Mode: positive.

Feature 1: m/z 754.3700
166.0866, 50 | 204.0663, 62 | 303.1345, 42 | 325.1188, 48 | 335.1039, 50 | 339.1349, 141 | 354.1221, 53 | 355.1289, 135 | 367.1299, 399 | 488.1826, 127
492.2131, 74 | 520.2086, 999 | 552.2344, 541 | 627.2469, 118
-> Tentative formulas, best first: C41H53N3NaO9+ (97% of fragment height). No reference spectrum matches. RT 3.0 min.

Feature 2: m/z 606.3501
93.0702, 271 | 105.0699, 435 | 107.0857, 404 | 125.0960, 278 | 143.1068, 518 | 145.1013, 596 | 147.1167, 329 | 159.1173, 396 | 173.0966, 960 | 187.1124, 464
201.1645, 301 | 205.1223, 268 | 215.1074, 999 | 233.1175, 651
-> Tentative formulas, best first: C29H52NO12+ (100% of fragment height). Assuming C29H52NO12+: fragment formulas: 233.1175 C14H17O3+, 215.1074 C14H15O2+, 205.1223 C13H17O2+, 201.1645 C15H21+, 187.1124 C13H15O+, 173.0966 C12H13O+, 159.1173 C12H15+, 147.1167 C11H15+, 145.1013 C11H13+, 143.1068 C8H15O2+, 125.0960 C8H13O+, 107.0857 C8H11+, 105.0699 C8H9+, 93.0702 C7H9+. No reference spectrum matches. RT 3.2 min.

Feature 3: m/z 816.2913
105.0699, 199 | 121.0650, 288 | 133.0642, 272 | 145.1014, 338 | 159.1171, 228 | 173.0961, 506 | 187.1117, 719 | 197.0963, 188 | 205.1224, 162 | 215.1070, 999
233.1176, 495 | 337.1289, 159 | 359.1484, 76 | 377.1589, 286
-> By mass alone: 159.1171 C12H15+, 145.1014 C11H13+, 121.0650 C8H9O+, 105.0699 C8H9+. Formula: undetermined. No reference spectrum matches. RT 3.3 min.

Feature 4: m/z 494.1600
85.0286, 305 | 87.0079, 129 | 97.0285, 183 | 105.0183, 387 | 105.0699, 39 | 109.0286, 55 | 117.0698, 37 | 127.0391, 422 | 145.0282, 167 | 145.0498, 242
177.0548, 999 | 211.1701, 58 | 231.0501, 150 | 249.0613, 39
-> By mass alone: 145.0498 C6H9O4+, 127.0391 C6H7O3+, 109.0286 C6H5O2+, 105.0183 C3H5O4+, 97.0285 C5H5O2+, 87.0079 C3H3O3+, 85.0286 C4H5O2+. Tentative formulas, best first: C22H28N3O8S+ (92% of fragment height). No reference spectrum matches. RT 3.3 min.

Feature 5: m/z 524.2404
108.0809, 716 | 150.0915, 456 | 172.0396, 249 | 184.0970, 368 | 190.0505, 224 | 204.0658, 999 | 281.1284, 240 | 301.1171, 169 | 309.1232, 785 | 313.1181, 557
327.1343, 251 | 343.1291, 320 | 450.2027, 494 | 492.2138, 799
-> Mass differences fit CH4O to 492.2138. By mass alone: 150.0915 C9H12NO+, 108.0809 C7H10N+. Tentative formulas, best first: C28H34N3O7+ (100% of fragment height). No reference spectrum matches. RT 3.4 min.

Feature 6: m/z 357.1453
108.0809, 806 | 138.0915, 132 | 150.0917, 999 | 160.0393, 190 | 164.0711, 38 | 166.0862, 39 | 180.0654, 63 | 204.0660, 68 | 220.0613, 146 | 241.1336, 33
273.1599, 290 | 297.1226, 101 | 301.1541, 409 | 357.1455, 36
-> Best ion formula, uncertain: C19H21N2O5+. RT 3.5 min.
Peaks:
357.1455: C19H21N2O5+ (precursor)
301.1541: C17H21N2O3+ (C2O2 lost)
273.1599: C16H21N2O2+ (C3O3 lost)
220.0613: C11H10NO4+
204.0660: C11H10NO3+
180.0654: C9H10NO3+
160.0393: C9H6NO2+
150.0917: C9H12NO+
138.0915: C8H12NO+
108.0809: C7H10N+

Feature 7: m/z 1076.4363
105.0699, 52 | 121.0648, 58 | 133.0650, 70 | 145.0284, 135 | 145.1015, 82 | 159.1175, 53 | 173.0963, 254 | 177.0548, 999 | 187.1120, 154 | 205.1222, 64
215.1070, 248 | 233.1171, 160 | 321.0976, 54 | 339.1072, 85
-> By mass alone: 159.1175 C12H15+, 145.1015 C11H13+, 121.0648 C8H9O+, 105.0699 C8H9+. Formula: undetermined. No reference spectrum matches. RT 3.6 min.

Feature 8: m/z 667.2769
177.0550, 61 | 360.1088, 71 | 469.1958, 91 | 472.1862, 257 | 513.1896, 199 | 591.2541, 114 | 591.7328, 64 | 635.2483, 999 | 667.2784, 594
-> C35H40N4NaO8+; most likely C35H40N4O8 as [M+Na]+. No structure assigned. RT 3.8 min.
Possible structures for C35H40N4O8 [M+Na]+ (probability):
C=CC1=C(C)C(Cc2[nH]c(C3c4[nH]c(Cc5[nH]c(C=O)c(C)c5CCO)c(C)c4C(=O)C3C(=O)OC)c(CCC(=O)O)c2C)NC1=O (25%)
other (75%)
Peaks:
667.2784: C35H40N4NaO8+ (precursor)
635.2483: C34H36N4NaO7+ (CH4O lost)
360.1088: C18H18NO7+
177.0550: C10H9O3+

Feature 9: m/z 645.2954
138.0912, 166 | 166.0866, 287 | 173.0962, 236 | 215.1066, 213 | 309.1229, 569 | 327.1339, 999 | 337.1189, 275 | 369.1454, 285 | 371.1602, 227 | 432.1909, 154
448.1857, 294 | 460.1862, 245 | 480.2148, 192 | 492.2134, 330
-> [M+H]+ of C35H40N4O8; a weak lead is C=CC1=C(C)C(CC2=NC(=C3c4[nH]c(Cc5[nH]c(C=O)c(C)c5CCO)c(C)c4C(=O)C3C(=O)OC)C(CCC(=O)O)C2C)NC1=O or something close to it. RT 3.8 min.
Possible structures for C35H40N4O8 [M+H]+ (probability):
C=CC1=C(C)C(CC2=NC(=C3c4[nH]c(Cc5[nH]c(C=O)c(C)c5CCO)c(C)c4C(=O)C3C(=O)OC)C(CCC(=O)O)C2C)NC1=O (30%)
other (70%)
Peaks:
492.2134: C27H30N3O6+
460.1862: C26H26N3O5+
448.1857: C25H26N3O5+
432.1909: C25H26N3O4+
371.1602: C20H23N2O5+
369.1454: C20H21N2O5+
337.1189: C19H17N2O4+
327.1339: C18H19N2O4+
309.1229: C18H17N2O3+
215.1066: C14H15O2+
173.0962: C12H13O+
166.0866: C9H12NO2+
138.0912: C8H12NO+

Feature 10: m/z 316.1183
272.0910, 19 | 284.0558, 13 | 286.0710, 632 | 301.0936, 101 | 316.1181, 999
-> C17H18NO5+; most likely C17H17NO5 as [M+H]+. No structure assigned. RT 4.9 min.
Possible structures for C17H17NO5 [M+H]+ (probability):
citpressine II, COc1cc(O)c2c(=O)c3ccc(OC)c(OC)c3n(C)c2c1 (26%)
1,3-dihydroxy-4,5-dimethoxy-6,10-dimethylacridin-9-one, COc1c(C)ccc2c(=O)c3c(O)cc(O)c(OC)c3n(C)c12 (5%)
COc1ccc2c([nH]c3c(OC)cc4c(c32)OCCO4)c1OC (4%)
other (65%)
Peaks:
316.1181: C17H18NO5+ (precursor)
286.0710: C15H12NO5+ (C2H6 lost)

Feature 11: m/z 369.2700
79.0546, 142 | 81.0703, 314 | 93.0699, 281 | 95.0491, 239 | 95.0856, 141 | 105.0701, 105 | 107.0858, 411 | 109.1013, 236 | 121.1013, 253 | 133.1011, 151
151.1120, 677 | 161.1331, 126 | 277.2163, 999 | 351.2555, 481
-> By mass alone: 161.1331 C12H17+, 151.1120 C10H15O+, 133.1011 C10H13+, 121.1013 C9H13+, 109.1013 C8H13+, 107.0858 C8H11+, 105.0701 C8H9+, 95.0856 C7H11+, 95.0491 C6H7O+, 93.0699 C7H9+, 81.0703 C6H9+, 79.0546 C6H7+. Formula: undetermined. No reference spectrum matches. RT 5.1 min.

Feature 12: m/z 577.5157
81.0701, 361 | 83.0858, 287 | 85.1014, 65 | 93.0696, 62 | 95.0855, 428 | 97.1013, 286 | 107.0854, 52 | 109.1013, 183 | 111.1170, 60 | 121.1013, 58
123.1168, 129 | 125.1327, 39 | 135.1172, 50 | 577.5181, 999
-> By mass alone: 135.1172 C10H15+, 125.1327 C9H17+, 123.1168 C9H15+, 121.1013 C9H13+, 111.1170 C8H15+, 109.1013 C8H13+, 107.0854 C8H11+, 97.1013 C7H13+, 95.0855 C7H11+, 93.0696 C7H9+, 85.1014 C6H13+, 83.0858 C6H11+, 81.0701 C6H9+. Formula: undetermined. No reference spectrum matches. RT 5.4 min.

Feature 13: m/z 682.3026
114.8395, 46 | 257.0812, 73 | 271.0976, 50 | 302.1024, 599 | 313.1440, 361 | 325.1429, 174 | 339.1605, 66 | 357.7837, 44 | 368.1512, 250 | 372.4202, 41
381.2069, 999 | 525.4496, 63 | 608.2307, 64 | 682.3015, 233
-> Tentative formulas, best first: C40H44NO9+ (78% of fragment height). The first would be C40H43NO9 as [M+H]+. Assuming C40H44NO9+: fragments: 608.2307 C36H34NO8+, 381.2069 C24H29O4+, 368.1512 C21H22NO5+, 339.1605 C21H23O4+, 325.1429 C20H21O4+, 313.1440 C19H21O4+, 302.1024 C16H16NO5+, 271.0976 C16H15O4+, 257.0812 C15H13O4+. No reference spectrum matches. RT 5.8 min.

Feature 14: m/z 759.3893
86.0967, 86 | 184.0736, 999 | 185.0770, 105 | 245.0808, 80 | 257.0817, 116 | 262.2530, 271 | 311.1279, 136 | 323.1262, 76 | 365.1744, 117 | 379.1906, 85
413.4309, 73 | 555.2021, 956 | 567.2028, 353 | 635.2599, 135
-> By mass alone: 86.0967 C5H12N+. Formula: undetermined. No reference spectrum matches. RT 6.2 min.

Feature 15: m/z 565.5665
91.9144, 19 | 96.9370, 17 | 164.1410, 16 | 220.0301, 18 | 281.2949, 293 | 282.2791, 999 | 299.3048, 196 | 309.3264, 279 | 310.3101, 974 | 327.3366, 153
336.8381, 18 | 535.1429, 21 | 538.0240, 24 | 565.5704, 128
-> Likely N-[2-(hexadecanoylamino)ethyl]octadecanamide, CCCCCCCCCCCCCCCCCC(=O)NCCNC(=O)CCCCCCCCCCCCCCC or a close isomer (C36H72N2O2, [M+H]+). RT 7.4 min.
Possible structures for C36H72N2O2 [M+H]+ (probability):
N-[2-(hexadecanoylamino)ethyl]octadecanamide, CCCCCCCCCCCCCCCCCC(=O)NCCNC(=O)CCCCCCCCCCCCCCC (73%)
other (27%)
Peaks:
565.5704: C36H73N2O2+ (precursor)
327.3366: C20H43N2O+
310.3101: C20H40NO+
309.3264: C20H41N2+
282.2791: C18H36NO+
281.2949: C18H37N2+

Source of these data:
Organism: Cucumis melo
Instrument: Q Exactive
This injection: treatment: Pseudomonas 1606 and 3610 together; material: leaf 4
Project: bacterized plants
Tags: Bacterized plants
